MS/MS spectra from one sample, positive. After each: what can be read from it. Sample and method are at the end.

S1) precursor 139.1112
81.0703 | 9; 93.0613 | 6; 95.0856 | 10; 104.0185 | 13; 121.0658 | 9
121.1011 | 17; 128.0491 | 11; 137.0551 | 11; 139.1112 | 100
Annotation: C9H15O+; most likely C9H14O as [M+H]+. No structure assigned. Observed at 3.9 min.

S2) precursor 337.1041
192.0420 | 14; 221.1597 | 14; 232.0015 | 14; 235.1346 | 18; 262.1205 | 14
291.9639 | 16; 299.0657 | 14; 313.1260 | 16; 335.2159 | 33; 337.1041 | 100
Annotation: Composition C18H18NaO5+; not identified further. Another ion of the same compound would help confirm this. Much of the strong signal is not assigned to this ion. Observed at 3.2 min.

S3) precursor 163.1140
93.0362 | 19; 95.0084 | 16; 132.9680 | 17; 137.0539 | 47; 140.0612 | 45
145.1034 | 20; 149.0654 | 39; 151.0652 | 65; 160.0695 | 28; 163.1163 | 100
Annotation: Precursor loses H2O to 145.1034. Formula: undetermined. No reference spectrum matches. Observed at 3.7 min.

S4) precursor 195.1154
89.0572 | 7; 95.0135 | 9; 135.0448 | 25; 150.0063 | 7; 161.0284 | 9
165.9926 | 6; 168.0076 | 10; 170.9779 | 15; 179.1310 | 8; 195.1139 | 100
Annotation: Low-mass fragments fit 95.0135 C5H3O2+. Formula: undetermined. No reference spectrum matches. Observed at 4.0 min.

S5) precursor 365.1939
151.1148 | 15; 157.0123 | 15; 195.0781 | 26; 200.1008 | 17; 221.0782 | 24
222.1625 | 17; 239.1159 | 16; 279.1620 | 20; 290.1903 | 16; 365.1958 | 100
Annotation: Best ion formula, uncertain: C18H30NaO6+. The call may need more than this one scan. Observed at 4.0 min.

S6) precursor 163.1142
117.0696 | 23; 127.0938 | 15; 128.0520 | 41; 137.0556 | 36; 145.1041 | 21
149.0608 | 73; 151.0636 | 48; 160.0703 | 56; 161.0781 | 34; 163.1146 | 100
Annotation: Precursor loses H2O to 145.1041, 2 H2O to 127.0938. Formula: undetermined. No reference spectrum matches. Observed at 3.9 min.

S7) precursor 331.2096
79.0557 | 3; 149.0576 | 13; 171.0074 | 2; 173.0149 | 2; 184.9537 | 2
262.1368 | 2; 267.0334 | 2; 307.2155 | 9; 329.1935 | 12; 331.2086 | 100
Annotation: Formula: undetermined. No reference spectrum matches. Observed at 3.2 min.

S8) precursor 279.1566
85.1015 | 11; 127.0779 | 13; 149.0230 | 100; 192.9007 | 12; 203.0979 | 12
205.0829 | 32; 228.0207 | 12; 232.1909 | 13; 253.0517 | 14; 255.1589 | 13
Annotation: Composition C16H23O4+; not identified further. A better scan would help confirm this. Observed at 3.0 min.

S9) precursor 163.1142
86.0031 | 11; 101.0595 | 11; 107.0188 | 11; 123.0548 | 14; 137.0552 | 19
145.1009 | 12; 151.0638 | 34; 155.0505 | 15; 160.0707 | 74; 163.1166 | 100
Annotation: Formula: undetermined. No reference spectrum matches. Observed at 3.9 min.

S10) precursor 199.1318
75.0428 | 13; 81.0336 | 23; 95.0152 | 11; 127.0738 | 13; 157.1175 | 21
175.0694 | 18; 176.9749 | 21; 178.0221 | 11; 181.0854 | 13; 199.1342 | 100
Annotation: Best ion formula, uncertain: C11H19O3+. A better scan would help confirm this. Observed at 3.4 min.

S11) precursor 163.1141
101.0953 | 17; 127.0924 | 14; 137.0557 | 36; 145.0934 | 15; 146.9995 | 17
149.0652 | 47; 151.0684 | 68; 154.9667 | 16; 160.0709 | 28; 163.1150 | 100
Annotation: Precursor loses 2 H2O to 127.0924. Formula: undetermined. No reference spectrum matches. Observed at 3.6 min.

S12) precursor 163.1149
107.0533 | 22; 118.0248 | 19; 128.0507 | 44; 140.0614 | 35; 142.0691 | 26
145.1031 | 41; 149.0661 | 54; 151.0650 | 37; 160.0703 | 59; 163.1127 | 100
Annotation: Precursor loses H2O to 145.1031, C4H8 to 107.0533. Formula: undetermined. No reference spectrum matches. Observed at 3.6 min.

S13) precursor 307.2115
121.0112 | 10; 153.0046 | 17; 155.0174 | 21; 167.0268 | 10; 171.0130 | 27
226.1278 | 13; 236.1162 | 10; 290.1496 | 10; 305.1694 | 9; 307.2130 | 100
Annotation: Formula: undetermined. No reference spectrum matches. Observed at 2.9 min.

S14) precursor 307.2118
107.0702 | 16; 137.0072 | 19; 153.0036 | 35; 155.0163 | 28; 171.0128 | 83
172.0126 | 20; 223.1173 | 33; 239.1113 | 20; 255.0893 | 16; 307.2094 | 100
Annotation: Low-mass fragments fit 107.0702 C4H11O3+. Formula: undetermined. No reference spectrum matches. Observed at 3.3 min.

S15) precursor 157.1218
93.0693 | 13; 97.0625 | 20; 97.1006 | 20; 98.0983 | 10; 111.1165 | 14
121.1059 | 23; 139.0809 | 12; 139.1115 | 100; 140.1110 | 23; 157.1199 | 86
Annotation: Precursor loses H2O to 139.1115, CH2O2 to 111.1165, C2H4O2 to 97.1006. Low-mass fragments fit 111.1165 C8H15+, 97.1006 C7H13+. Formula: undetermined. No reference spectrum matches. Observed at 3.9 min.

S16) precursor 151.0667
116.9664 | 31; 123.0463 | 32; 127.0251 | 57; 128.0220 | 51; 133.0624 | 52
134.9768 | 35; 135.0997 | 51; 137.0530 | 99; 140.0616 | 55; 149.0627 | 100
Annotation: Formula: undetermined. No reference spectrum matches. Observed at 4.0 min.

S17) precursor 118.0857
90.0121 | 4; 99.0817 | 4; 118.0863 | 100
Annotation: Best ion formula, uncertain: C5H12NO2+. A better scan would help confirm this. Observed at 3.1 min.

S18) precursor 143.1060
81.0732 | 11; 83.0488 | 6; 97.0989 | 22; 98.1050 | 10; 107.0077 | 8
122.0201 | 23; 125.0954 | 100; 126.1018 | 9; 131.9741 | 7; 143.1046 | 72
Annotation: Precursor loses H2O to 125.0954. Candidate ion formulas, none certain: C8H15O2+ (score 0.58, explains 27%). Top candidate: [M+H]+ of C8H14O2. If C8H15O2+: assigned ions: 125.0954 C8H13O+, 83.0488 C5H7O+. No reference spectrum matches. Observed at 2.9 min.

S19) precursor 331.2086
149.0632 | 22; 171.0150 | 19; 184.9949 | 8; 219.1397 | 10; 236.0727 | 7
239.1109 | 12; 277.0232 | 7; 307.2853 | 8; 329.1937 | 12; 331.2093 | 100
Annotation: Formula: undetermined. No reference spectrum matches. Observed at 3.1 min.

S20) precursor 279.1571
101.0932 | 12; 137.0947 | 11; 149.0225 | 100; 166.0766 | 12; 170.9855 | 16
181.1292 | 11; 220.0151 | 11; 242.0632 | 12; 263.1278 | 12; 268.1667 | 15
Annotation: Best ion formula, uncertain: C16H23O4+. A better scan would help confirm this. (p = 0.83). Observed at 3.2 min.
Assigned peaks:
- 137.0947 = C9H13O+ (C7H10O3 lost)
- 149.0225 = C8H5O3+ (C8H18O lost)
- 263.1278 = C15H19O4+ (CH4 lost)

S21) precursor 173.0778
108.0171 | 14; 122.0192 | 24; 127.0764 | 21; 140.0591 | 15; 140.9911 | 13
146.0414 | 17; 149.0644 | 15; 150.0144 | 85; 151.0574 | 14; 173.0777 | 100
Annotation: Formula: undetermined. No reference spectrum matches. Observed at 3.1 min.

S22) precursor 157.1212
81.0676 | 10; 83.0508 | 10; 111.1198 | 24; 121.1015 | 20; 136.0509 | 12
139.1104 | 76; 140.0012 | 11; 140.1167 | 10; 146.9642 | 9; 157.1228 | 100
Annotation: Best ion formula, uncertain: C9H17O2+. A better scan would help confirm this. (p = 0.68). Observed at 3.8 min.
Assigned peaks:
- 121.1015 = C9H13+ (2 H2O lost)
- 139.1104 = C9H15O+ (H2O lost)
- 157.1228 = C9H17O2+ precursor
Ranked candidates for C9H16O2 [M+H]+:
- Ethyl 4-heptenoate, CCC=CCCC(=O)OCC: 7%
- ethyl 2-heptenoate, CCCCC=CC(=O)OCC: 3%
- something else: 90%

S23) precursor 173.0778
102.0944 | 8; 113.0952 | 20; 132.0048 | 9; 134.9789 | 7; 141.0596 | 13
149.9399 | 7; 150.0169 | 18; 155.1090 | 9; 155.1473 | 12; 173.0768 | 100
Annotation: Formula: undetermined. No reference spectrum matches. Observed at 4.1 min.

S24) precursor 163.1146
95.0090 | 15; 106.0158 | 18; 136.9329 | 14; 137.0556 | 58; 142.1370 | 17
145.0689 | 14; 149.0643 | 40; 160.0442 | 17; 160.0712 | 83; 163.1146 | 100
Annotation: Best ion formula, uncertain: C8H19OS+. The call may need more than this one scan. Much of the strong signal is not assigned to this ion. Observed at 3.8 min.

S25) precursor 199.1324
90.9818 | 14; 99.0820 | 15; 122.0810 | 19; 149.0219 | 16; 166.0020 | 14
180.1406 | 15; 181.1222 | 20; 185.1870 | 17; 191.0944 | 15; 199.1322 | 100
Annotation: Best ion formula, uncertain: C11H19O3+. Much of the strong signal is not assigned to this ion. Observed at 3.3 min.

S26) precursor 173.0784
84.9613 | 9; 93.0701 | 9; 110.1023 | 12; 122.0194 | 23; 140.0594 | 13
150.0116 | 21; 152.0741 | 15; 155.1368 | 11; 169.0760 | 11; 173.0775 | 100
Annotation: Best ion formula, uncertain: C6H14NaO4+. The call may need more than this one scan. Observed at 4.0 min.

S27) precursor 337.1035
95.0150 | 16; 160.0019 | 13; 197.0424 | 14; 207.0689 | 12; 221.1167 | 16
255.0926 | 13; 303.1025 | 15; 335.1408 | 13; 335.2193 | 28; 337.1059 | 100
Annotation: Best ion formula, uncertain: C18H18NaO5+. Another ion of the same compound would help confirm this. Observed at 3.6 min.

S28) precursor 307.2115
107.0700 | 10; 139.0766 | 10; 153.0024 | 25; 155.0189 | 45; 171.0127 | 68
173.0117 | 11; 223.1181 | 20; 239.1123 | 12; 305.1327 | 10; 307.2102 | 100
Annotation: Low-mass fragments fit 107.0700 C4H11O3+. Formula: undetermined. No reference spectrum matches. Observed at 3.2 min.

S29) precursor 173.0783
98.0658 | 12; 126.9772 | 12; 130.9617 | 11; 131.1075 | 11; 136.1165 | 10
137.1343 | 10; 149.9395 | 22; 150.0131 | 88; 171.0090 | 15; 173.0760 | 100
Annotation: Formula: undetermined. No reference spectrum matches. Observed at 4.0 min.

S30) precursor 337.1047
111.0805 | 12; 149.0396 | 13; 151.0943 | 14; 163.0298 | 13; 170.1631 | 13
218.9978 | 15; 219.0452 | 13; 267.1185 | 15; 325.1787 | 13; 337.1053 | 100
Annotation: Best ion formula, uncertain: C18H18NaO5+. Another ion of the same compound would help confirm this. Observed at 3.4 min.

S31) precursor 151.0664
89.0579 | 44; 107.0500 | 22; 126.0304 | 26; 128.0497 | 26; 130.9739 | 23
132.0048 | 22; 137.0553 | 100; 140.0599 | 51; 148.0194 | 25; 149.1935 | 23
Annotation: Formula: undetermined. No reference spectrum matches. Observed at 4.0 min.

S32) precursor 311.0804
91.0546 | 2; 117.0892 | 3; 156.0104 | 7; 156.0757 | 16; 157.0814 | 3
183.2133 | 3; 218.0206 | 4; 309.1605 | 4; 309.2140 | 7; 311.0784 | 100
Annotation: Tentatively Sulfadimethoxine, COc1cc(NS(=O)(=O)c2ccc(N)cc2)nc(OC)n1 (C12H14N4O4S, [M+H]+). Class: Benzene and substituted derivatives. (p = 0.56). Observed at 3.0 min.
Assigned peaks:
- 91.0546 = C7H7+
- 156.0104 = C6H6NO2S+ (C6H9N3O2 lost)
- 156.0757 = C6H10N3O2+ (C6H5NO2S lost)
- 311.0784 = C12H15N4O4S+ precursor
Ranked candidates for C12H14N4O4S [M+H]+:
- Sulfadimethoxine, COc1cc(NS(=O)(=O)c2ccc(N)cc2)nc(OC)n1: 56%
- Sulfadoxine, COc1ncnc(NS(=O)(=O)c2ccc(N)cc2)c1OC: 20%
- sulphamoprine, COc1cc(OC)nc(NS(=O)(=O)c2ccc(N)cc2)n1: 6%
- something else: 18%

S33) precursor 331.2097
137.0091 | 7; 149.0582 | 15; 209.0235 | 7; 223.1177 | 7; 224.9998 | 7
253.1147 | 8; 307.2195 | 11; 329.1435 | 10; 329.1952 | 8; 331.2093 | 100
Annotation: Best ion formula, uncertain: C17H31O6+. The call may need more than this one scan. Observed at 3.2 min.

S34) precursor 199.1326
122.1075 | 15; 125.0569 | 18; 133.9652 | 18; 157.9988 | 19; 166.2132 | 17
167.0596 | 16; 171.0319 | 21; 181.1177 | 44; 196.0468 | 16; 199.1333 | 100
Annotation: Best ion formula, uncertain: C11H19O3+. Much of the strong signal is not assigned to this ion. Observed at 3.3 min.

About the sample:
MS platform: maXis
Sample: run type: blank
Title: CalTech murine model autism study
